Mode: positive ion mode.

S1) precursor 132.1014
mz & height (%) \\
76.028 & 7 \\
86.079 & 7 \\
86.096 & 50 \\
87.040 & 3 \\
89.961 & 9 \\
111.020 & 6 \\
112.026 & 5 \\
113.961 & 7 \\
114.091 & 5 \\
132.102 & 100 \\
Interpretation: Tentatively Leucine, CC(C)CC(N)C(=O)O or a related isomer (C6H13NO2, [M+H]+). Class: Carboxylic acids and derivatives. This scan alone may not settle the call. Estimated probability 0.52. Eluted at 7.9 min.
Candidates for C6H13NO2 [M+H]+, with the chance of each: 0.52 Leucine, CC(C)CC(N)C(=O)O | 0.06 Isoleucine, CCC(C)C(N)C(=O)O | 0.42 other
Assigned peaks: 132.102 precursor | 114.091 C6H12NO+ (loss of H2O) | 86.096 C5H12N+ (loss of CH2O2)

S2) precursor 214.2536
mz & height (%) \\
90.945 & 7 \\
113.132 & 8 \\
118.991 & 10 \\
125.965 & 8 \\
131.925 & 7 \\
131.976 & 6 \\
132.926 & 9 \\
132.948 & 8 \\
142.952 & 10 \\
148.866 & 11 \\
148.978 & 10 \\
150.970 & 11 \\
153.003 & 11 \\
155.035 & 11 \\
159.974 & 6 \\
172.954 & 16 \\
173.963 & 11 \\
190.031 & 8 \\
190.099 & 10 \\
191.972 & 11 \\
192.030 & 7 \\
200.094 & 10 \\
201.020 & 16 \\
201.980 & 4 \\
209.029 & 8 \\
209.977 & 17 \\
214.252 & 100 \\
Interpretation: The ion is C14H32N+. This scan alone may not settle the call. Some main peaks are unassigned, so the spectrum may be mixed. Eluted at 7.7 min.

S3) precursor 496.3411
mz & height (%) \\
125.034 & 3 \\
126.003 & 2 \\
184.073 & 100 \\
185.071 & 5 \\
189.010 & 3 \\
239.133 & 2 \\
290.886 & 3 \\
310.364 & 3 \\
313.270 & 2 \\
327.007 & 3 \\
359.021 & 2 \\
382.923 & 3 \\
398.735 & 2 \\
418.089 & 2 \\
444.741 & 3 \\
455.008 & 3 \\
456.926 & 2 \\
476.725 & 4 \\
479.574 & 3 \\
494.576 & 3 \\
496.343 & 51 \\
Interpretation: Formula candidates: C24H51NO7P+ (41% of fragment height). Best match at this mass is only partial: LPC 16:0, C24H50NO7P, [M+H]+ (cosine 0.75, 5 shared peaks). Eluted at 8.3 min.

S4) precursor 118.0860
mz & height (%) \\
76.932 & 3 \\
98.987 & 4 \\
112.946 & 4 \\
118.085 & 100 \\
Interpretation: The ion is C5H12NO2+. Eluted at 8.4 min.

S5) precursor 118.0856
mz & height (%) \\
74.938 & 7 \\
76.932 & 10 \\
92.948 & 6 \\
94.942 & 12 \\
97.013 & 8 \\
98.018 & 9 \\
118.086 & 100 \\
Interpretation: Tentative composition C5H12NO2+. This scan alone may not settle the call. Eluted at 8.4 min.

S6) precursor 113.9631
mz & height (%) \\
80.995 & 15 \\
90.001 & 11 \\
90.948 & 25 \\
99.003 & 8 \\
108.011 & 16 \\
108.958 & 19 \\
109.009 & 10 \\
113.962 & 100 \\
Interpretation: Likely iron adduct ion: FeC2H4NO+. This scan alone may not settle the call. Estimated probability 0.89. Eluted at 8.4 min.

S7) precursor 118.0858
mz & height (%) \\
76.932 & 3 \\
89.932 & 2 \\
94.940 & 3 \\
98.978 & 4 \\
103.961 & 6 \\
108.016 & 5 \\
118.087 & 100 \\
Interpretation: Tentative composition C5H12NO2+. Eluted at 7.8 min.

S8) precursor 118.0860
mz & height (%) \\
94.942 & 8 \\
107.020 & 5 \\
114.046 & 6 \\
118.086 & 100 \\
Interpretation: The ion is C5H12NO2+. Eluted at 8.4 min.

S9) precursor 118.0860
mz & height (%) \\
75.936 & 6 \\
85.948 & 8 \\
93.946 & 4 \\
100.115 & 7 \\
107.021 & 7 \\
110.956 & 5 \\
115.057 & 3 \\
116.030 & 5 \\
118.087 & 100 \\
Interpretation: Tentative composition C5H12NO2+. Eluted at 7.8 min.

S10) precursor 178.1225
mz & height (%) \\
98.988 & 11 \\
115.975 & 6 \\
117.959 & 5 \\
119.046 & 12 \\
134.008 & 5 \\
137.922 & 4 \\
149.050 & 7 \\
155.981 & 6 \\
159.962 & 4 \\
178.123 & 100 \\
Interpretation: Tentative composition C11H16NO+. Eluted at 7.9 min.

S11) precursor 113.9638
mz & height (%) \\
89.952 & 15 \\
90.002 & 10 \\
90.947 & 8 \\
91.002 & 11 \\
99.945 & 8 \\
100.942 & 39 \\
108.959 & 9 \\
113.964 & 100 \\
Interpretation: Reads as inorganic or metal-containing ion. Estimated probability 0.80. Eluted at 7.7 min.

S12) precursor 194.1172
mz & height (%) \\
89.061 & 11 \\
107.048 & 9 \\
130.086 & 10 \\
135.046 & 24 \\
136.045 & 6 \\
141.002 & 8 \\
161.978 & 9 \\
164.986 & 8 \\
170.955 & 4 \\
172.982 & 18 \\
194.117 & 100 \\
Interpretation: Ion C11H16NO2+, likely [M+H]+ of C11H15NO2; structure open. Eluted at 8.0 min.

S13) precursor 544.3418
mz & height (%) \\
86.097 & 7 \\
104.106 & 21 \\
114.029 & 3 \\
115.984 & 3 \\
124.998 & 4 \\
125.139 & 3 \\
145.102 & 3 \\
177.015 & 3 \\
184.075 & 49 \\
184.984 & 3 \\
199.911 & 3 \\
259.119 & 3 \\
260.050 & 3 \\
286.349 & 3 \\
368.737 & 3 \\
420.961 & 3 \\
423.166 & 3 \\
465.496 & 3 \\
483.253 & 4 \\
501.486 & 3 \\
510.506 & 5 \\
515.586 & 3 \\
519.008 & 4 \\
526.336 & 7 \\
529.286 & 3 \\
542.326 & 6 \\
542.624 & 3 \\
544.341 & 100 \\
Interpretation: Tentatively the lipid LPC 20:4 (C28H50NO7P, [M+H]+). Estimated probability 0.58. Eluted at 8.2 min.
Assigned peaks: 544.341 precursor | 184.984 C3H6O7P+ | 184.075 C12H10NO+ | 177.015 C2H10O7P+ | 145.102 C11H13+ | 124.998 C2H6O4P+ | 104.106 C5H14NO+ | 86.097 C5H12N+

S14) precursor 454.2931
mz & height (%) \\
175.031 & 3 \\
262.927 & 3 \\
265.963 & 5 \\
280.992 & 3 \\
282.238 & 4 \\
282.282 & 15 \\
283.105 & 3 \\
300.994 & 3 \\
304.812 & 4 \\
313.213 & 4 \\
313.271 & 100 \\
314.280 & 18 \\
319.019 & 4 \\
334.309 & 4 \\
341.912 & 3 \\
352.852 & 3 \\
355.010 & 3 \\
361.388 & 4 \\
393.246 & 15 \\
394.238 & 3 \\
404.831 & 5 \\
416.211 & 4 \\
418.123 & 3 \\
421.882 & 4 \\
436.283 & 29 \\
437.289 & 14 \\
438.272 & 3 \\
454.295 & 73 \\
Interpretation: Tentatively the lipid LPE 16:0 (C21H44NO7P, [M+H]+). This scan alone may not settle the call. Estimated probability 0.69. Eluted at 8.4 min.
Assigned peaks: 454.295 precursor | 436.283 C21H43NO6P+ (loss of H2O) | 313.271 C19H37O3+ | 313.213 C14H34O5P+

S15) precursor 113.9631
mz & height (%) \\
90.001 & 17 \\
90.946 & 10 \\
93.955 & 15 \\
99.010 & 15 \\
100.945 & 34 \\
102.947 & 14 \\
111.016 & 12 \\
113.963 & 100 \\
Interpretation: Likely iron adduct ion: FeC2H4NO+. Estimated probability 0.97. Eluted at 8.3 min.

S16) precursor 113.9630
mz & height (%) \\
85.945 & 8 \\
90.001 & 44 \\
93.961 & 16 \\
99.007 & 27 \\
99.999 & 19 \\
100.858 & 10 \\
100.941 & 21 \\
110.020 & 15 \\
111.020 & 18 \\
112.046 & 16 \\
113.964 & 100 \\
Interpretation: Likely iron adduct ion: FeC2H4NO+. This scan alone may not settle the call. Estimated probability 0.93. Eluted at 8.2 min.

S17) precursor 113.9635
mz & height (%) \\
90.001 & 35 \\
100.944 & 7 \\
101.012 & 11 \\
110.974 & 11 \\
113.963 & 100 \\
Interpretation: Likely iron adduct ion: FeC2H4NO+. This scan alone may not settle the call. Estimated probability 0.93. Eluted at 8.2 min.

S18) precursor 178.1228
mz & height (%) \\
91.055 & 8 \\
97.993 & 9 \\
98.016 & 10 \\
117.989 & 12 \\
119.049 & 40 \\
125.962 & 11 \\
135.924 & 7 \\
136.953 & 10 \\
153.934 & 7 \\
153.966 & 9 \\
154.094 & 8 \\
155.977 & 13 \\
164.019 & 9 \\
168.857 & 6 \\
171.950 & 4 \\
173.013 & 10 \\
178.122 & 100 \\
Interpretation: Tentative composition C11H16NO+. Eluted at 7.9 min.

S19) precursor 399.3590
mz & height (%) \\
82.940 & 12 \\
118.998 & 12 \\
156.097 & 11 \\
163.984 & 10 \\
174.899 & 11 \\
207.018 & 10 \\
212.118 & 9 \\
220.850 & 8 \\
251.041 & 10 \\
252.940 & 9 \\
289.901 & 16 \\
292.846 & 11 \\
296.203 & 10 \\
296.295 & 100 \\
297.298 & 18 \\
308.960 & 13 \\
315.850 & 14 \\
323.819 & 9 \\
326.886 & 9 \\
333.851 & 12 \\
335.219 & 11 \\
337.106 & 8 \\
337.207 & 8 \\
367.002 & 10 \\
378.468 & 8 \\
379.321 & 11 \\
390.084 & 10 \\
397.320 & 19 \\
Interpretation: Tentative composition C23H47N2O3+. Some main peaks are unassigned, so the spectrum may be mixed. Eluted at 8.4 min.

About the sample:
Mass spectrometer: maXis
Run type: pooled QC
Data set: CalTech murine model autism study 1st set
